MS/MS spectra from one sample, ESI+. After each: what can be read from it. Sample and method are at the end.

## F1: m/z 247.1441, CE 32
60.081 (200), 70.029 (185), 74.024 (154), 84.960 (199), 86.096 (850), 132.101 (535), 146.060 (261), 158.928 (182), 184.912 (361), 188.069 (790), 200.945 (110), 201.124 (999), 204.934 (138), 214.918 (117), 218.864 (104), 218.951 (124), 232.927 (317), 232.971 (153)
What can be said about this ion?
Fragments with one fitting formula: 146.060 C9H8NO+, 86.096 C5H12N+, 74.024 C2H4NO2+, 70.029 C3H4NO+, 60.081 C3H10N+. Possible markers: 86.096 (leucine or isoleucine immonium). Formula: undetermined. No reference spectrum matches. The spectrum may be mixed. Elutes at 291 s.

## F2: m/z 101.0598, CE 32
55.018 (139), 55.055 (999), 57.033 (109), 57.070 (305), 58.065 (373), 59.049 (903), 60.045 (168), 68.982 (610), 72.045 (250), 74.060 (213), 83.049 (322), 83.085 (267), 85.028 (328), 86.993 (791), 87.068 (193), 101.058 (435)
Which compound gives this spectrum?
[M+H]+ of C5H8O2; best candidate, uncertain: Acetylacetone, CC(=O)CC(C)=O. (p = 0.53) The spectrum may be mixed. Elutes at 291 s.
Peak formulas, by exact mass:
  85.028 C4H5O2+
  83.049 C5H7O+
  59.049 C3H7O+
  57.070 C4H9+
  57.033 C3H5O+
  55.055 C4H7+
  55.018 C3H3O+
Structure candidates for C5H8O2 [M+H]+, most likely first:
  Acetylacetone, CC(=O)CC(C)=O, p=53%
  Tiglic acid, CC=C(C)C(=O)O, p=4%
  4-pentenoic acid, C=CCCC(=O)O, p=3%
  3,3-Dimethylacrylic acid, CC(C)=CC(=O)O, p=3%
  not listed, p=37%

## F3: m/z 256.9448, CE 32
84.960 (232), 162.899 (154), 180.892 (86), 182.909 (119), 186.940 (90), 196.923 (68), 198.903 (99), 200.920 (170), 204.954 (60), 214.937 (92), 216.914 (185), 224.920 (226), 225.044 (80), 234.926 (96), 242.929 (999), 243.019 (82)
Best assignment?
Reads as inorganic or metal-containing ion. (p = 0.80). Elutes at 292 s.

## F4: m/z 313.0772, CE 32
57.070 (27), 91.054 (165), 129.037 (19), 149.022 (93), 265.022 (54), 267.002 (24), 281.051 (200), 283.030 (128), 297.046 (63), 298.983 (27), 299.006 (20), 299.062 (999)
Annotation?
Fragments with one fitting formula: 91.054 C7H7+. Possible markers: 91.054 (benzyl or tropylium). Formula: undetermined. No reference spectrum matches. The spectrum may be mixed. Elutes at 292 s.

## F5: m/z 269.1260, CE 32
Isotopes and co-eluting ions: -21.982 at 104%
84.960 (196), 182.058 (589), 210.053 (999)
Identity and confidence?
[M+Na]+ of C14H18N2O2, probably Hypaphorine, C[N+](C)(C)C(Cc1c[nH]c2ccccc12)C(=O)O. A better scan would help confirm this. (p = 0.76). Elutes at 291 s.
Peak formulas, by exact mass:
  210.053 C11H9NNaO2+
  182.058 C10H9NNaO+
Structure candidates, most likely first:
  Hypaphorine, C[N+](C)(C)C(Cc1c[nH]c2ccccc12)C(=O)O as [M+Na]+, p=76%
  3-(1H-indol-3-yl)-2-(propylamino)propanoic acid, CCCNC(Cc1c[nH]c2ccccc12)C(=O)O as [M+Na]+, p=5%
  not listed, p=19%

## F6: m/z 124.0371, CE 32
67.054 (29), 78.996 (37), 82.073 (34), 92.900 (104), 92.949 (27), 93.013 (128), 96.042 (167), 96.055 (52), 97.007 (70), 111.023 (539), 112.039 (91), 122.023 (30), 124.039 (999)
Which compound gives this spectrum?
Neutral losses: CO to 96.042. Fragments with one fitting formula: 122.023 C6H4NO2+. Formula: undetermined. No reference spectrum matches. The spectrum may be mixed. Elutes at 291 s.

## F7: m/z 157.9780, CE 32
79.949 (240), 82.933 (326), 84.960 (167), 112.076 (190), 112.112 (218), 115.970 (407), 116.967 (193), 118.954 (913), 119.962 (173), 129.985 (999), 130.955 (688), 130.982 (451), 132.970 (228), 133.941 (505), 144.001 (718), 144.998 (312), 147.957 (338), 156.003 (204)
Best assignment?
Reads as inorganic or metal-containing ion. (p = 0.80) The spectrum may be mixed. Elutes at 291 s.

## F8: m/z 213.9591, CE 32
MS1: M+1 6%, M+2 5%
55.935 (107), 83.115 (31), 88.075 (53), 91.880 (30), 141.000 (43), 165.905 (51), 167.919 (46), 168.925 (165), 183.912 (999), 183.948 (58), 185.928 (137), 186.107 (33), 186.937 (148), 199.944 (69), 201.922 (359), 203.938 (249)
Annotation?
Reads as inorganic or metal-containing ion. (p = 0.80). Elutes at 291 s.

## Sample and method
Source: Homo sapiens
MS platform: Thermo Q Exactive HF-X Orbitrap
Preparation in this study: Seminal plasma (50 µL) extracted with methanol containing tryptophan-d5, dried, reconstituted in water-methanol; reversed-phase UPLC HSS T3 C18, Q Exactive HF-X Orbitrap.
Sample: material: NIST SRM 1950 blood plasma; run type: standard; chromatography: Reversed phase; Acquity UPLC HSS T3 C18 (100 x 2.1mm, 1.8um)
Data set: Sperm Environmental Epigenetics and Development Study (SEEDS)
